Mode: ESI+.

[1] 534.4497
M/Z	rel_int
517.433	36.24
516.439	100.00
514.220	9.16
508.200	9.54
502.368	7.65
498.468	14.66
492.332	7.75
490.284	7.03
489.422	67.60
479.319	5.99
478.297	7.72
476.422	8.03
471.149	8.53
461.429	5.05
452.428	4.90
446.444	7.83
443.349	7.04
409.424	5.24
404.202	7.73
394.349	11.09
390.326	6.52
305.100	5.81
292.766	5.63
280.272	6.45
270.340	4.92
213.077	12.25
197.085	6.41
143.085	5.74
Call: Losses from the precursor: H2O to 516.439. Best ion formula, uncertain: C33H60NO4+. It comes off at 46.7 min.

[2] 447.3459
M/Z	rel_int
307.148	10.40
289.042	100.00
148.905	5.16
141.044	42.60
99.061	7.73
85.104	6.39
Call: Best ion formula, uncertain: C28H47O4+. A better scan would help confirm this. Much of the strong signal is not assigned to this ion. It comes off at 46.7 min.

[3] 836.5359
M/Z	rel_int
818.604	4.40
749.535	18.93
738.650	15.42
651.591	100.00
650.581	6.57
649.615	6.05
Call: Best ion formula, uncertain: C46H79NO10P+. A better scan would help confirm this. It comes off at 46.8 min.

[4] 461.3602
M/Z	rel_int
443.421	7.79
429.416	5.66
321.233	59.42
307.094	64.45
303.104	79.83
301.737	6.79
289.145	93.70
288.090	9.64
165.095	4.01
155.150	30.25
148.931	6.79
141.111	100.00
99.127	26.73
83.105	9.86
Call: Best ion formula, uncertain: C29H49O4+. This ion alone may not settle the call. Much of the strong signal is not assigned to this ion. It comes off at 47.2 min.

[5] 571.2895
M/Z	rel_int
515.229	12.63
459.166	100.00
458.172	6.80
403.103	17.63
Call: Losses from the precursor: C4H8 to 515.229. Tentatively Belfosdil, CCCCOP(=O)(CC(CCOc1ccccc1)CP(=O)(OCCCC)OCCCC)OCCCC (C27H50O7P2, [M+Na]+). Likely class: Organic phosphonic acids and derivatives. It comes off at 47.2 min.
Chance of each structure for C27H50O7P2 [M+Na]+: Belfosdil, CCCCOP(=O)(CC(CCOc1ccccc1)CP(=O)(OCCCC)OCCCC)OCCCC: 57% | other: 43%

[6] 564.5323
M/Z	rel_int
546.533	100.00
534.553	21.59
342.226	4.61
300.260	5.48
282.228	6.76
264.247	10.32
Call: Best ion formula, uncertain: C36H70NO3+. A better scan would help confirm this. Much of the strong signal is not assigned to this ion. It comes off at 47.3 min.

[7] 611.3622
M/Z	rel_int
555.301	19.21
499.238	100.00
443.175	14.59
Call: Losses from the precursor: C4H8 to 555.301. Best ion formula, uncertain: C40H52O3P+. Likely class: Benzene and substituted derivatives. It comes off at 47.4 min.
Chance of each structure for C40H51O3P [M+H]+: CC(C)(C)c1ccc(OP(Oc2ccc(-c3ccccc3)cc2)Oc2ccc(C(C)(C)C)cc2C(C)(C)C)c(C(C)(C)C)c1 (in silico): 10% | other: 90%

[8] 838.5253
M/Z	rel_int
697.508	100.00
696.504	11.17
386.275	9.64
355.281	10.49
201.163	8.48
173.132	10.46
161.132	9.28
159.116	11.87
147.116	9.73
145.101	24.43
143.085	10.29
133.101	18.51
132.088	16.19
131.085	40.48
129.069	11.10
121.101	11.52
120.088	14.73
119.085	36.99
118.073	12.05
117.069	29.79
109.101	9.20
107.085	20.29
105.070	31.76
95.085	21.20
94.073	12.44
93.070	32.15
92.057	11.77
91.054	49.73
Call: Losses from the precursor: C2H8NO4P to 697.508. Best ion formula, uncertain: C49H75NO8P+. The selected precursor is its M+2 isotope peak. It comes off at 47.5 min.

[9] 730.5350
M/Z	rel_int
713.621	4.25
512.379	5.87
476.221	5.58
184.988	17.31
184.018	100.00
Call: The ion is C40H77NO8P+. A better scan would help confirm this. Much of the strong signal is not assigned to this ion. It comes off at 47.5 min.

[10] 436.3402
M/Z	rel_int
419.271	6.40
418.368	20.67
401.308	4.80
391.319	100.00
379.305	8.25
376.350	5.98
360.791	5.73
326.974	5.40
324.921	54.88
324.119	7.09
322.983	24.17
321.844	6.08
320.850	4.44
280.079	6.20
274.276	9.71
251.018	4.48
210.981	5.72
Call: Losses from the precursor: CH3NO to 391.319. Best ion formula, uncertain: C26H46NO4+. It comes off at 47.5 min.

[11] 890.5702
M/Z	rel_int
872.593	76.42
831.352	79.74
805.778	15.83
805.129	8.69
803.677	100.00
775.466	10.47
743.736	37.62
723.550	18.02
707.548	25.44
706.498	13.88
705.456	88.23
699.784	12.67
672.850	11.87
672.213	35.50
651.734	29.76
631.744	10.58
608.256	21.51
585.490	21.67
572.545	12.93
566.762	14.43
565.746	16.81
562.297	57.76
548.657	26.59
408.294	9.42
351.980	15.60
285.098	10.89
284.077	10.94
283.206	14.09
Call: Best ion formula, uncertain: C46H85NO13P+. This ion alone may not settle the call. Much of the strong signal is not assigned to this ion. It comes off at 47.6 min.

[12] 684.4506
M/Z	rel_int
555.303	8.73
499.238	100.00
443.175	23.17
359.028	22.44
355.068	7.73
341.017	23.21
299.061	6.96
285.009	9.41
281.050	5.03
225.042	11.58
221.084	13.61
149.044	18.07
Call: Reads as siloxane background ion. It comes off at 47.6 min.

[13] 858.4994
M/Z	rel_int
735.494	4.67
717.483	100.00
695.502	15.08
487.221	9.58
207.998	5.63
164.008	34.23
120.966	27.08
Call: Losses from the precursor: C2H8NO4P to 717.483. Probably PE 44:12, C49H74NO8P, as [M+Na]+. It comes off at 47.6 min.

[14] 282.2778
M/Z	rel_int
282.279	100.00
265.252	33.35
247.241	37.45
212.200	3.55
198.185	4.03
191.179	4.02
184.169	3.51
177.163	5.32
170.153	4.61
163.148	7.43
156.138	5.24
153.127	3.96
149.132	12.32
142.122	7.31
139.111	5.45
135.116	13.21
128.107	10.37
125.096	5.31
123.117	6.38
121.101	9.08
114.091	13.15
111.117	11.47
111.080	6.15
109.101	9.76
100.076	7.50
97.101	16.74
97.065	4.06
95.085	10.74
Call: Losses from the precursor: NH3 to 265.252, H2O + NH3 to 247.241. A weak lead: FA 18:1 amide, C18H35NO, [M+H]+. It comes off at 47.7 min.

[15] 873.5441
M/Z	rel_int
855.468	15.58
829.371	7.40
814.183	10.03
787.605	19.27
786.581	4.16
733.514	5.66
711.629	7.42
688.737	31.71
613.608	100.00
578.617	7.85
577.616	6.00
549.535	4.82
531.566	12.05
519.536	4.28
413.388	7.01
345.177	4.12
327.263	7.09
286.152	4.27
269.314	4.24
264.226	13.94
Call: Best ion formula, uncertain: C46H82O13P+. A better scan would help confirm this. Much of the strong signal is not assigned to this ion. It comes off at 47.7 min.

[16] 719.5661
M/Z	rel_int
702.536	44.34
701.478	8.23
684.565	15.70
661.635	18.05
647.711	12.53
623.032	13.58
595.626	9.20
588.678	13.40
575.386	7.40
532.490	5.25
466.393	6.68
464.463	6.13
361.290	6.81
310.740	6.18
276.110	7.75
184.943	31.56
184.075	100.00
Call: Best ion formula, uncertain: C39H80N2O7P+. It comes off at 47.7 min.

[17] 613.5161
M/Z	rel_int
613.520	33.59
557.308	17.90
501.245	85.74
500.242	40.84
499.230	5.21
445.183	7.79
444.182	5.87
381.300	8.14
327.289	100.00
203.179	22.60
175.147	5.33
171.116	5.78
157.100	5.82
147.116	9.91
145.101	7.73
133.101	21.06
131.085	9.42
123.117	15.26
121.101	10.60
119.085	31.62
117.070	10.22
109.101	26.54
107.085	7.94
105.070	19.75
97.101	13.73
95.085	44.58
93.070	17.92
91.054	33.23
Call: Best ion formula, uncertain: C40H69O4+. It comes off at 47.8 min.

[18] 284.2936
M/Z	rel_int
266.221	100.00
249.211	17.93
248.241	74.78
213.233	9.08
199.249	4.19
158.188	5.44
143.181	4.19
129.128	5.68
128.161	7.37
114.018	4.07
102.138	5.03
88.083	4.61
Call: The ion is C18H38NO+. It comes off at 47.8 min.

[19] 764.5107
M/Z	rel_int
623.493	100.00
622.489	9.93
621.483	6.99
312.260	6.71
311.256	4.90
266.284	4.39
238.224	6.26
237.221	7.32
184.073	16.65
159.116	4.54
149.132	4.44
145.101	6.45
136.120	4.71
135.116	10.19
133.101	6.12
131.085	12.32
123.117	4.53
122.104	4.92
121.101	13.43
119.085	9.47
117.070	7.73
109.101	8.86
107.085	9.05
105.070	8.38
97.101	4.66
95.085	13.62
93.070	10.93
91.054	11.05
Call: Losses from the precursor: C2H8NO4P to 623.493. Low-mass fragments fit 131.085 C10H11+, 121.101 C9H13+, 95.085 C7H11+, 93.070 C7H9+, 91.054 C7H7+. No confident formula. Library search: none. It comes off at 48.0 min.

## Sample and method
Source: Mus musculus
MS platform: LTQ Orbitrap Velos
Time: 4 days
Strain: C57BL/6J
Treatment: mock (PBS)
Extract: MPLEx chloroform/methanol, lipid phase
Material: brain cortex
Method: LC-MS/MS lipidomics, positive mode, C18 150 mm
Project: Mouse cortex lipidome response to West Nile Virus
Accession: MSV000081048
